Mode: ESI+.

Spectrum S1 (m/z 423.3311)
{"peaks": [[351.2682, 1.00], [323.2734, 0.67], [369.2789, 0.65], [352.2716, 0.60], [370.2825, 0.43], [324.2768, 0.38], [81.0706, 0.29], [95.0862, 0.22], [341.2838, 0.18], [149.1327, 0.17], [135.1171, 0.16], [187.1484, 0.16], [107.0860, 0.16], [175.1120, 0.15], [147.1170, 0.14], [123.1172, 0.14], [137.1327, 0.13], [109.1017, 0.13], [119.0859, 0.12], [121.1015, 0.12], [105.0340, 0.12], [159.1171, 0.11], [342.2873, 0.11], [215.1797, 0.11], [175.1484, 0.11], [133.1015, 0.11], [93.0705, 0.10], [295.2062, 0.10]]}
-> Low-mass fragments fit 159.1171 C12H15+, 149.1327 C11H17+, 147.1170 C11H15+, 137.1327 C10H17+, 135.1171 C10H15+, 133.1015 C10H13+, 123.1172 C9H15+, 121.1015 C9H13+, 119.0859 C9H11+, 109.1017 C8H13+, 107.0860 C8H11+, 95.0862 C7H11+, 93.0705 C7H9+. Eluted at 44.4 min.

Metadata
Organism or sample type: Aspergillus terreus
Instrument: Q Exactive
Study: FAC-MS A terreus
Keywords: FAC-MS
Repository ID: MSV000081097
